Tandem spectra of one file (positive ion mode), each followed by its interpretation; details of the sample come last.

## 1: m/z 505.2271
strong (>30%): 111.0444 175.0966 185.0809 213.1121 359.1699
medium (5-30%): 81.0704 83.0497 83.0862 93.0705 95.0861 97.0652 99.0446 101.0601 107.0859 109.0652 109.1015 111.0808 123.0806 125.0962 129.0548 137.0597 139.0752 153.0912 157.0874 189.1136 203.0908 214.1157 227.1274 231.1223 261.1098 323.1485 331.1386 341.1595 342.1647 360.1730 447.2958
Best ion formula, uncertain: C23H37O12+. Observed at 223 s.
Fragment ions: 81.0704: C6H9+; 83.0497: C5H7O+; 83.0862: C6H11+; 93.0705: C7H9+; 95.0861: C7H11+; 97.0652: C6H9O+; 99.0446: C5H7O2+; 101.0601: C5H9O2+; 107.0859: C8H11+; 109.0652: C7H9O+; 109.1015: C8H13+; 111.0444: C6H7O2+; 111.0808: C7H11O+; 129.0548: C6H9O3+; 137.0597: C8H9O2+; 139.0752: C8H11O2+; 153.0912: C9H13O2+; 175.0966: C8H15O4+; 185.0809: C9H13O4+; 213.1121: C11H17O4+; 227.1274: C12H19O4+; 231.1223: C11H19O5+; 323.1485: C17H23O6+; 331.1386: C15H23O8+; 341.1595: C17H25O7+; 359.1699: C17H27O8+

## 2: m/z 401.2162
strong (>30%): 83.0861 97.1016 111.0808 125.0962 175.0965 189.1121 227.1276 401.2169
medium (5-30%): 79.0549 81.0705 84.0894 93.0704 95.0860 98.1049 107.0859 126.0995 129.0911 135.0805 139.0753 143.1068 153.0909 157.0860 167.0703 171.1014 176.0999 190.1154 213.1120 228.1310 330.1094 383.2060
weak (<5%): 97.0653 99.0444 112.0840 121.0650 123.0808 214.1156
Best ion formula, uncertain: C20H33O8+. Observed at 224 s.
Fragment ions: 79.0549: C6H7+; 81.0705: C6H9+; 83.0861: C6H11+; 93.0704: C7H9+; 95.0860: C7H11+; 97.0653: C6H9O+; 97.1016: C7H13+; 99.0444: C5H7O2+; 107.0859: C8H11+; 111.0808: C7H11O+; 121.0650: C8H9O+; 129.0911: C7H13O2+; 135.0805: C9H11O+; 139.0753: C8H11O2+; 143.1068: C8H15O2+; 153.0909: C9H13O2+; 157.0860: C8H13O3+; 167.0703: C9H11O3+; 171.1014: C9H15O3+; 175.0965: C8H15O4+; 189.1121: C9H17O4+; 213.1120: C11H17O4+; 227.1276: C12H19O4+; 383.2060: C20H31O7+ (loss of H2O); 401.2169: precursor

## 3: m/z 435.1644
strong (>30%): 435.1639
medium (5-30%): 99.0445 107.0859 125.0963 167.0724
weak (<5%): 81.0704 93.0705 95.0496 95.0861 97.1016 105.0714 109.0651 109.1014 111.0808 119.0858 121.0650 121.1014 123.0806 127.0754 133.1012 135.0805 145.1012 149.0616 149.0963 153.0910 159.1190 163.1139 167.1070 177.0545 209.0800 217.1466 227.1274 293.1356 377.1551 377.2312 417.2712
Best ion formula, uncertain: C22H27O9+. This ion alone may not settle the call. Observed at 236 s.
Fragment ions: 81.0704: C6H9+; 93.0705: C7H9+; 95.0496: C6H7O+; 95.0861: C7H11+; 97.1016: C7H13+; 99.0445: C5H7O2+; 107.0859: C8H11+; 109.0651: C7H9O+; 109.1014: C8H13+; 111.0808: C7H11O+; 119.0858: C9H11+; 121.0650: C8H9O+; 121.1014: C9H13+; 127.0754: C7H11O2+; 133.1012: C10H13+; 135.0805: C9H11O+; 145.1012: C11H13+; 149.0963: C10H13O+; 153.0910: C9H13O2+; 167.1070: C10H15O2+; 177.0545: C10H9O3+; 227.1274: C12H19O4+; 435.1639: precursor

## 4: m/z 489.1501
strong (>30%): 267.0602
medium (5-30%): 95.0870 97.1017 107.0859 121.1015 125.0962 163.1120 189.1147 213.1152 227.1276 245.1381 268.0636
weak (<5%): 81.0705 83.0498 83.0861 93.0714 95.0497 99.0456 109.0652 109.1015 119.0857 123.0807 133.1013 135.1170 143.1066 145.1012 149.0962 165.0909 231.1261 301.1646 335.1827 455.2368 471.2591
Fragments with one fitting formula: 121.1015 C9H13+, 107.0859 C8H11+, 97.1017 C7H13+. Candidate ion formulas, none certain: C23H25N2O10+, score 0.45. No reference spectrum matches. Observed at 241 s.

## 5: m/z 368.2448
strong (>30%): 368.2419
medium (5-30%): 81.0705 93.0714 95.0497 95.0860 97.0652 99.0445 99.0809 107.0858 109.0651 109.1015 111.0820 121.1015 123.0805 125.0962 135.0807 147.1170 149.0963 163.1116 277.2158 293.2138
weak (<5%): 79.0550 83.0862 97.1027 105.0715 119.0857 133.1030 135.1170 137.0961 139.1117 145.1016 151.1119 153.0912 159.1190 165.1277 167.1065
Best ion formula, uncertain: C20H34NO5+. Observed at 244 s.
Fragment ions: 79.0550: C6H7+; 81.0705: C6H9+; 83.0862: C6H11+; 95.0497: C6H7O+; 95.0860: C7H11+; 97.0652: C6H9O+; 99.0445: C5H7O2+; 99.0809: C6H11O+; 107.0858: C8H11+; 109.0651: C7H9O+; 109.1015: C8H13+; 119.0857: C9H11+; 121.1015: C9H13+; 135.0807: C9H11O+; 135.1170: C10H15+; 137.0961: C9H13O+; 139.1117: C9H15O+; 145.1016: C11H13+; 147.1170: C11H15+; 149.0963: C10H13O+; 151.1119: C10H15O+; 153.0912: C9H13O2+; 163.1116: C11H15O+; 165.1277: C11H17O+; 167.1065: C10H15O2+; 277.2158: C18H29O2+ (loss of C2H5NO3); 368.2419: precursor

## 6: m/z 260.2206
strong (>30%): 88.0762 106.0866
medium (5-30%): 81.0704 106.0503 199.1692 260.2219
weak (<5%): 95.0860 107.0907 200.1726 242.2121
[M+H]+ of C14H29NO3, probably N,N-bis(2-hydroxyethyl)decanamide, CCCCCCCCCC(=O)N(CCO)CCO. Likely class: Fatty Acyls. Observed at 250 s.
Structure candidates for C14H29NO3 [M+H]+, most likely first: N,N-bis(2-hydroxyethyl)decanamide, CCCCCCCCCC(=O)N(CCO)CCO, p=0.72; not listed, p=0.28
Fragment ions: 81.0704: C6H9+; 88.0762: C4H10NO+; 95.0860: C7H11+; 106.0503: C3H8NO3+; 106.0866: C4H12NO2+ from *N(CCO)CCO; 199.1692: C12H23O2+ (loss of C2H7NO); 260.2219: precursor

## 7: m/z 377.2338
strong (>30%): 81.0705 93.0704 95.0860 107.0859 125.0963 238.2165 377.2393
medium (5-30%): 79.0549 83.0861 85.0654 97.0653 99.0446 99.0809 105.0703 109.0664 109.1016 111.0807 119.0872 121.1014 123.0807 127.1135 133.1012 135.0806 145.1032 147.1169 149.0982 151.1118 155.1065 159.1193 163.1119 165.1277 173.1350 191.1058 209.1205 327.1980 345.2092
Precursor loses CH4O to 345.2092. Fragments with one fitting formula: 147.1169 C11H15+, 133.1012 C10H13+, 121.1014 C9H13+, 111.0807 C7H11O+, 109.1016 C8H13+, 107.0859 C8H11+, 105.0703 C8H9+, 99.0809 C6H11O+, 99.0446 C5H7O2+, 97.0653 C6H9O+, 95.0860 C7H11+, 93.0704 C7H9+, 85.0654 C5H9O+, 83.0861 C6H11+, 81.0705 C6H9+, 79.0549 C6H7+. No formula scored well. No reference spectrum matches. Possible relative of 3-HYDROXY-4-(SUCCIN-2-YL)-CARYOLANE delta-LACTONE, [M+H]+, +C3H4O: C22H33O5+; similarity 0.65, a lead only. Observed at 251 s.

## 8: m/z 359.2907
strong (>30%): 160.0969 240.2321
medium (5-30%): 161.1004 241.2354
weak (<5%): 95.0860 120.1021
Candidate ion formulas, none certain: C19H39N2O4+, score 0.43. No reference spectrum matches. Observed at 251 s.

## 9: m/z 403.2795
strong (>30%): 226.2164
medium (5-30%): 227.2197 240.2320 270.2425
Best ion formula, uncertain: C20H39N2O6+. Likely class: Carboxylic acids and derivatives. Observed at 252 s.
Structure candidates for C20H38N2O6 [M+H]+, most likely first: CCCCCCCCCCCC(=O)N(CCO)CCN(CC(=O)O)CC(=O)O, p=0.28; CCCCCCCCCCCC(=O)NCCN(CCOCC(=O)O)CC(=O)O, p=0.10; not listed, p=0.62
Fragment ions: 226.2164: C14H28NO+; 240.2320: C15H30NO+; 270.2425: C16H32NO2+

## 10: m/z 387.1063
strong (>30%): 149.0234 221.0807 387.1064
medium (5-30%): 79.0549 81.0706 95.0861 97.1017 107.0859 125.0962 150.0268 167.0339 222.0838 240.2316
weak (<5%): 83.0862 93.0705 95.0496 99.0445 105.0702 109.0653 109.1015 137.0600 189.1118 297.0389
Fragments with one fitting formula: 107.0859 C8H11+, 97.1017 C7H13+, 95.0861 C7H11+, 81.0706 C6H9+, 79.0549 C6H7+. Candidate ion formulas, none certain: C20H19O8+, score 0.34. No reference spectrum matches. Observed at 257 s.

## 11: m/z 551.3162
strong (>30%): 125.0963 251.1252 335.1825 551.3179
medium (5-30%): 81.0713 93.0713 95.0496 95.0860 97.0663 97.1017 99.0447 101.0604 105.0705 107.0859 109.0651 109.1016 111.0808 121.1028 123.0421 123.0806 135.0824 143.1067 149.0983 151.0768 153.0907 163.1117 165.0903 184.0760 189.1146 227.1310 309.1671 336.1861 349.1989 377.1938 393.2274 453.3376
Fragments with one fitting formula: 111.0808 C7H11O+, 109.1016 C8H13+, 109.0651 C7H9O+, 107.0859 C8H11+, 105.0705 C8H9+, 101.0604 C5H9O2+, 99.0447 C5H7O2+, 97.1017 C7H13+, 95.0860 C7H11+, 95.0496 C6H7O+. No formula scored well. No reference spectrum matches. Observed at 261 s.

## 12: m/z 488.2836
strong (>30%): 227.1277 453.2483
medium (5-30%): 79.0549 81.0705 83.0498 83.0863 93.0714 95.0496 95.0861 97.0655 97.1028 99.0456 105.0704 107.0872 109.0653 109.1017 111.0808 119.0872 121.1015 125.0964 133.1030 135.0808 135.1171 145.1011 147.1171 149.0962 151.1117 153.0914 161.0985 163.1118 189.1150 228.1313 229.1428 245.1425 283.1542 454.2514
Precursor loses H2O + NH3 to 453.2483. Fragments with one fitting formula: 147.1171 C11H15+, 145.1011 C11H13+, 135.1171 C10H15+, 135.0808 C9H11O+, 121.1015 C9H13+, 111.0808 C7H11O+, 109.1017 C8H13+, 109.0653 C7H9O+, 105.0704 C8H9+, 97.0655 C6H9O+, 95.0861 C7H11+, 95.0496 C6H7O+, 83.0863 C6H11+, 83.0498 C5H7O+, 81.0705 C6H9+, 79.0549 C6H7+. No formula scored well. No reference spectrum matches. Observed at 270 s.

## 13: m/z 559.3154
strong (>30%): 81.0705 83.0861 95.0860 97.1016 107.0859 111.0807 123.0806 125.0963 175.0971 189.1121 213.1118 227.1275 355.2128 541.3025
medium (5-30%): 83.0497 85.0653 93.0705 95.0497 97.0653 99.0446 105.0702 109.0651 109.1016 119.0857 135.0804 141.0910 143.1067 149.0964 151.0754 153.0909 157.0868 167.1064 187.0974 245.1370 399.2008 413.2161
Candidate ion formulas, none certain: C34H43N2O5+, score 0.57. If C34H43N2O5+: fragments: 227.1275 C12H19O4+, 213.1118 C11H17O4+, 189.1121 C9H17O4+, 187.0974 C9H15O4+, 175.0971 C8H15O4+, 167.1064 C10H15O2+, 157.0868 C8H13O3+, 153.0909 C9H13O2+, 151.0754 C9H11O2+, 149.0964 C10H13O+, 143.1067 C8H15O2+, 141.0910 C8H13O2+, 135.0804 C9H11O+, 119.0857 C9H11+, 111.0807 C7H11O+, 109.1016 C8H13+, 109.0651 C7H9O+, 107.0859 C8H11+, 105.0702 C8H9+, 99.0446 C5H7O2+, 97.1016 C7H13+, 97.0653 C6H9O+, 95.0860 C7H11+, 95.0497 C6H7O+, 93.0705 C7H9+, 85.0653 C5H9O+, 83.0861 C6H11+, 83.0497 C5H7O+, 81.0705 C6H9+. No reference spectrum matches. Observed at 271 s.

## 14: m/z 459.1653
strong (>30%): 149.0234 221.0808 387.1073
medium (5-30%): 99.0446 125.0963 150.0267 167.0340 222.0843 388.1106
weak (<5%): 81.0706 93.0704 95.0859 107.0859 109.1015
C24H27O9+; most likely C24H26O9 as [M+H]+. No structure assigned. Observed at 276 s.
Structure candidates for C24H26O9 [M+H]+, most likely first: O=C(O)c1ccc(C(=O)OCCCCOC(=O)c2ccc(C(=O)OCCCCO)cc2)cc1, p=0.40; CC(C)(CO)OC(=O)c1ccc(C(=O)OCC(C)(C)OC(=O)c2ccc(C(=O)O)cc2)cc1, p=0.05; not listed, p=0.55
Fragment ions: 99.0446: C5H7O2+; 107.0859: C8H11+; 149.0234: C8H5O3+; 167.0340: C8H7O4+; 221.0808: C12H13O4+; 387.1073: C20H19O8+ (loss of C4H8O)

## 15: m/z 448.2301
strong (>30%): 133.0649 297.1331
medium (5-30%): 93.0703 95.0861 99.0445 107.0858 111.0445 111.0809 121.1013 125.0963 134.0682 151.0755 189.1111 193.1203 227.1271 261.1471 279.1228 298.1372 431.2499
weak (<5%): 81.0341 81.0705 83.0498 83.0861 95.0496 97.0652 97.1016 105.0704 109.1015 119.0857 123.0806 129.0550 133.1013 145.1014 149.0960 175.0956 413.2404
C24H34NO7+; most likely C24H30O7 as [M+NH4]+. No structure assigned. Observed at 280 s.
Fragment ions: 81.0341: C5H5O+; 81.0705: C6H9+; 83.0498: C5H7O+; 83.0861: C6H11+; 93.0703: C7H9+; 95.0861: C7H11+; 97.0652: C6H9O+; 97.1016: C7H13+; 99.0445: C5H7O2+; 105.0704: C8H9+; 107.0858: C8H11+; 109.1015: C8H13+; 111.0445: C6H7O2+; 111.0809: C7H11O+; 119.0857: C9H11+; 121.1013: C9H13+; 129.0550: C6H9O3+; 133.0649: C9H9O+; 133.1013: C10H13+; 151.0755: C9H11O2+; 279.1228: C15H19O5+; 297.1331: C15H21O6+

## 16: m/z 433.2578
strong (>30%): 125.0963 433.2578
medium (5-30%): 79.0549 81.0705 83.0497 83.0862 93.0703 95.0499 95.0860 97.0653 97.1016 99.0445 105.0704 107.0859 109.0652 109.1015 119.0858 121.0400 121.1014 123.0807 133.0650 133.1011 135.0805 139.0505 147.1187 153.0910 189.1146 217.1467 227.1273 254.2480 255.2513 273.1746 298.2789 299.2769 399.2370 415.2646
Fragments with one fitting formula: 139.0505 C6H7N2O2+, 133.1011 C10H13+, 121.1014 C9H13+, 119.0858 C9H11+, 109.1015 C8H13+, 109.0652 C7H9O+, 107.0859 C8H11+, 105.0704 C8H9+, 99.0445 C5H7O2+, 97.1016 C7H13+, 97.0653 C6H9O+, 95.0860 C7H11+, 95.0499 C6H7O+, 93.0703 C7H9+, 83.0862 C6H11+, 83.0497 C5H7O+, 81.0705 C6H9+, 79.0549 C6H7+. No formula scored well. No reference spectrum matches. Observed at 282 s.

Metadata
Organism listed for the study: Homo sapiens
Acquired on: Q Exactive
Preparation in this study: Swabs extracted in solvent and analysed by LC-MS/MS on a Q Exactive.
Area: driver
Material: car surface swab
Dataset: MS Group 3 through 3
